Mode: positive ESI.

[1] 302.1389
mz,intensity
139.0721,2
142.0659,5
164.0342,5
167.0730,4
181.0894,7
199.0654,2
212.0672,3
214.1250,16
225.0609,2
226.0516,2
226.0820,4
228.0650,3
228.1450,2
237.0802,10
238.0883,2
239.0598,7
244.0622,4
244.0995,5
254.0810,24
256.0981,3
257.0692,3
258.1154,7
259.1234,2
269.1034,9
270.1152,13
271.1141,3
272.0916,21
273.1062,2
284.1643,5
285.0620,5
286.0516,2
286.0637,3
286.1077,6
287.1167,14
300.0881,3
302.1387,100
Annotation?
Composition C17H20NO4+; not identified further. Retention time: 4.1 min.

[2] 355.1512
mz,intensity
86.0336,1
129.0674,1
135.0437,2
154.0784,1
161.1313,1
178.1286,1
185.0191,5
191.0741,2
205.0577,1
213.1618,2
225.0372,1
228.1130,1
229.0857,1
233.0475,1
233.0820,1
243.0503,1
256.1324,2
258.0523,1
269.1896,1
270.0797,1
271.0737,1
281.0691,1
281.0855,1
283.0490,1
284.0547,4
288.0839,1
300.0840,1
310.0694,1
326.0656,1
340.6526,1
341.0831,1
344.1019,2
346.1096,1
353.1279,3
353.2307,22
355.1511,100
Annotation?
Composition C19H24NaO5+; not identified further. This ion alone may not settle the call. Retention time: 4.4 min.

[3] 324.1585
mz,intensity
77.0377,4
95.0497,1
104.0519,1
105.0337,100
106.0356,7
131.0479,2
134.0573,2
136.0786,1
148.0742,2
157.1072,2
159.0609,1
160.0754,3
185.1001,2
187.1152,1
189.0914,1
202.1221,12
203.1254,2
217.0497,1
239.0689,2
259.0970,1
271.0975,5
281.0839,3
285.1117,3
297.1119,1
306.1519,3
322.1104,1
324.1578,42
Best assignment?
Ion formula probably C20H22NO3+. A better scan would help confirm this. Confidence 0.69. Retention time: 4.4 min.
Peak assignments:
  105.0337 = C7H5O+
  202.1221 = C13H16NO+
  324.1578 = precursor

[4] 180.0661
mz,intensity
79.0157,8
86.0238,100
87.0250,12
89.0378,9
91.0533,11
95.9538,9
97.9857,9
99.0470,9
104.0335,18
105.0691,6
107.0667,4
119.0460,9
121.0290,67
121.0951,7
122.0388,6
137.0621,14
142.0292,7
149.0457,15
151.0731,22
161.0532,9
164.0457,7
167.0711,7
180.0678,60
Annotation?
Ion C9H10NO3+, likely [M+H]+ of C9H9NO3; structure open. Confidence 0.81. Retention time: 4.4 min.
Peak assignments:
  86.0238 = C3H4NO2+ (loss of C6H6O)
  89.0378 = C7H5+ (loss of C2H5NO3)
  91.0533 = C7H7+ (loss of C2H3NO3)
  104.0335 = C3H6NO3+ (loss of C6H4)
  105.0691 = C8H9+ (loss of CHNO3)
  121.0290 = C7H5O2+ (loss of C2H5NO)

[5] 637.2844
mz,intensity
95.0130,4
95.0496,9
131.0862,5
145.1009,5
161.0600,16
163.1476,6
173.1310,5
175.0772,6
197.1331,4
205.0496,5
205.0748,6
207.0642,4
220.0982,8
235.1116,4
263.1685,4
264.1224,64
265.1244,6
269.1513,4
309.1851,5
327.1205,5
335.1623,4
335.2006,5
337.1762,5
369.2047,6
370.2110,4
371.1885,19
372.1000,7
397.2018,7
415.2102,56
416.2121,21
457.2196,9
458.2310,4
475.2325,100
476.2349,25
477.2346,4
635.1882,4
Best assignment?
Losses from the precursor: C6H10O5 to 475.2325. By mass alone: 163.1476 C12H19+, 145.1009 C11H13+, 131.0862 C10H11+, 95.0496 C6H7O+. Formula: undetermined. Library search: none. Retention time: 4.2 min.

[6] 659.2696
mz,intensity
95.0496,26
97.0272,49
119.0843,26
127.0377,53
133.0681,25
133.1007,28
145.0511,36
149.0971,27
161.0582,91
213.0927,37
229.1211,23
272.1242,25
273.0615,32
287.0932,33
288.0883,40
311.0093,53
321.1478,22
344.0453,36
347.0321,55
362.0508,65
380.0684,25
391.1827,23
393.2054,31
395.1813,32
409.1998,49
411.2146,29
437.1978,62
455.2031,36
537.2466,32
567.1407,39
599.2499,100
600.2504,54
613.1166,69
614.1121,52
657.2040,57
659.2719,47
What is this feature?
Losses from the precursor: C2H4O2 to 599.2499. By mass alone: 133.1007 C10H13+, 95.0496 C6H7O+. Formula: undetermined. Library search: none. Retention time: 4.2 min.

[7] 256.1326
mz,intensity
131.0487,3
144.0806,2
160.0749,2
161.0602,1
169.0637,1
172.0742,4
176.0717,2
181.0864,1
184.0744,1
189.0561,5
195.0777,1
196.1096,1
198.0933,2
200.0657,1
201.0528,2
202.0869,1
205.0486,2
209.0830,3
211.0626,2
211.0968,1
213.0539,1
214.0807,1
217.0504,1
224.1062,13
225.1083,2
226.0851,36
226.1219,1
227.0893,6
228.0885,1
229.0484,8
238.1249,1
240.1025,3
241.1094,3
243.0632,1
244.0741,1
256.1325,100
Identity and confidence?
Composition C16H18NO2+; not identified further. Retention time: 4.2 min.

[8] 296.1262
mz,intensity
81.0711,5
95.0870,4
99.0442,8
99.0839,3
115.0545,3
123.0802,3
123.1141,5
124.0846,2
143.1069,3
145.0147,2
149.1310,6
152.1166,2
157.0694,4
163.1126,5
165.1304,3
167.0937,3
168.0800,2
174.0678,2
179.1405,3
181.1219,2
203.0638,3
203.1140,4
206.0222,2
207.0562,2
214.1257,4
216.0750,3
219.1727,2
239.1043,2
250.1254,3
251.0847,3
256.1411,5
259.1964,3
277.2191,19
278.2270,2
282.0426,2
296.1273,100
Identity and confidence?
Composition C16H19NNaO3+; not identified further. This ion alone may not settle the call. Retention time: 4.4 min.

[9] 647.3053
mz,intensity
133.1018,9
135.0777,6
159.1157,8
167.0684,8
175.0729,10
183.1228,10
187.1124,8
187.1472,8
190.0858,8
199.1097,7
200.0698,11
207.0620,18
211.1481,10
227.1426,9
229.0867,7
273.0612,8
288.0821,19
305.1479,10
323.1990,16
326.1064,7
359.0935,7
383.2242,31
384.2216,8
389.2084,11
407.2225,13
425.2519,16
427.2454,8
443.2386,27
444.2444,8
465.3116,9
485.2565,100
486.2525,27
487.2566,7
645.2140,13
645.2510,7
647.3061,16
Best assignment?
Losses from the precursor: C12H20O10 to 323.1990. By mass alone: 133.1018 C10H13+. Formula: undetermined. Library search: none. Retention time: 4.0 min.

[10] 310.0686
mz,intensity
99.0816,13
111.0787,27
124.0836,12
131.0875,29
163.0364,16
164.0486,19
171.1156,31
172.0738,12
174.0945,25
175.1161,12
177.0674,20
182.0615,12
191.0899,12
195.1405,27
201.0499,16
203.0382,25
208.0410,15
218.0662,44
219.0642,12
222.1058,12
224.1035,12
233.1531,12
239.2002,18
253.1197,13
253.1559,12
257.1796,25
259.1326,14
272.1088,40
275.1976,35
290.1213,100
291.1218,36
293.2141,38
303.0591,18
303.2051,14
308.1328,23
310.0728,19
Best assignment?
Composition C15H13NNaO5+; not identified further. This ion alone may not settle the call. Some main peaks are unassigned, so the spectrum may be mixed. Retention time: 4.2 min.

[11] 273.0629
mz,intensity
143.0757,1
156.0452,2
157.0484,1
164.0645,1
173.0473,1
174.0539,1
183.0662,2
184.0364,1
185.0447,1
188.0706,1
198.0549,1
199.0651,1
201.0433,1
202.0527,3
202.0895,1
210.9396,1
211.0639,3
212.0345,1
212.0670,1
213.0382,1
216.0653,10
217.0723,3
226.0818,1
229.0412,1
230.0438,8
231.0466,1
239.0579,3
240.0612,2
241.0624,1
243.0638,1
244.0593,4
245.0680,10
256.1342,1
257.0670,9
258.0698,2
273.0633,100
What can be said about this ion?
Losses from the precursor: CO to 245.0680. Tentative formulas, best first: C12H9N4O4+ (61% of fragment height). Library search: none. Retention time: 4.2 min.

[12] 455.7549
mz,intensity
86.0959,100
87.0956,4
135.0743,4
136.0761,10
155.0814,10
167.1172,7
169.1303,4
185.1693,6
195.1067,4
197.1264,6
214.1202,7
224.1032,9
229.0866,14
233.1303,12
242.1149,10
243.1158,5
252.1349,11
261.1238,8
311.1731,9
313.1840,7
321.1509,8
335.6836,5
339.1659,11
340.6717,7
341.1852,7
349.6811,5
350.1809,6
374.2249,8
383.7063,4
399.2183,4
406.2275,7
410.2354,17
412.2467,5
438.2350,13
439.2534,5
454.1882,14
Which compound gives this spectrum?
By mass alone: 136.0761 C8H10NO+, 86.0959 C5H12N+. Commonly read as 86.0959 (leucine or isoleucine immonium), though other structures fit. Formula: undetermined. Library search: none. Retention time: 4.1 min.

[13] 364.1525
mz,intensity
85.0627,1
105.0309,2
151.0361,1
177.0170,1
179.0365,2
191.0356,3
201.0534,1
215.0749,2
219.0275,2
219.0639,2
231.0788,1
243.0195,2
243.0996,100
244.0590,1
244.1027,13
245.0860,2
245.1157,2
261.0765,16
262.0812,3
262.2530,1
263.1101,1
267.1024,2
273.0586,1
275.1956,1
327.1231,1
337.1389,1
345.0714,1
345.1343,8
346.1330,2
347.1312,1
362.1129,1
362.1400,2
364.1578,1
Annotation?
Ion formula probably C20H23NNaO4+. A better scan would help confirm this. Confidence 0.85. Retention time: 4.5 min.
Peak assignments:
  243.0996 = C13H16NaO3+
  261.0765 = C15H12NNaO2+•

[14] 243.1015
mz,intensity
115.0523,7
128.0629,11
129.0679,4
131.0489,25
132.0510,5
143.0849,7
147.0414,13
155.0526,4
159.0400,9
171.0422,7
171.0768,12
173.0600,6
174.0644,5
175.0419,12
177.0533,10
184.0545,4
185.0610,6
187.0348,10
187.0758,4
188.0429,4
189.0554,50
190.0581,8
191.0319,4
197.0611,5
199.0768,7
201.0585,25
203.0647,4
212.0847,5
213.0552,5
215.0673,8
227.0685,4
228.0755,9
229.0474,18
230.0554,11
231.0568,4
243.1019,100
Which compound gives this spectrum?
Composition C15H15O3+; not identified further. A better scan would help confirm this. Retention time: 4.0 min.

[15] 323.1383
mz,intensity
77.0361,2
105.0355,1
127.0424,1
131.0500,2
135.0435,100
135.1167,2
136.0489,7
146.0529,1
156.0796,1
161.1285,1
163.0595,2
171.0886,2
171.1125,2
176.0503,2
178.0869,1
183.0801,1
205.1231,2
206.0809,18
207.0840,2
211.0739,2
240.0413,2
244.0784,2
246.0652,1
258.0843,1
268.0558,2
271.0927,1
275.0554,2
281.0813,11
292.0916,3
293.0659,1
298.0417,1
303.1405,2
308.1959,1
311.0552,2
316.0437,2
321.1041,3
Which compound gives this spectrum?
Ion C19H19N2O3+, likely [M+H]+ of C19H18N2O3; structure open. Confidence 0.87. Retention time: 4.2 min.
Peak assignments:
  135.0435 = C8H7O2+
  206.0809 = C11H12NO3+

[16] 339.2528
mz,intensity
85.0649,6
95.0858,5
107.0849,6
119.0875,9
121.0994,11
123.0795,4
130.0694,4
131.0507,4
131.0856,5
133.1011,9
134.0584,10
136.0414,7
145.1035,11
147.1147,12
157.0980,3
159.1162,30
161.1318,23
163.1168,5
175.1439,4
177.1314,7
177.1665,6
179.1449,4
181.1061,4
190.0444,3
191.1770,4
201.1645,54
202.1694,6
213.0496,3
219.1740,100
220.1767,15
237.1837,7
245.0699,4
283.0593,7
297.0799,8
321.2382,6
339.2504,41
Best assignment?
Ion formula probably C20H35O4+. A better scan would help confirm this. Confidence 0.90. Retention time: 4.3 min.
Peak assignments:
  85.0649 = C5H9O+
  95.0858 = C7H11+
  107.0849 = C8H11+
  131.0856 = C10H11+
  133.1011 = C10H13+
  159.1162 = C12H15+
  161.1318 = C12H17+
  219.1740 = C15H23O+
  339.2504 = precursor

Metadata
Source: Citrus sinensis
Acquired on: maXis 4G
Preparation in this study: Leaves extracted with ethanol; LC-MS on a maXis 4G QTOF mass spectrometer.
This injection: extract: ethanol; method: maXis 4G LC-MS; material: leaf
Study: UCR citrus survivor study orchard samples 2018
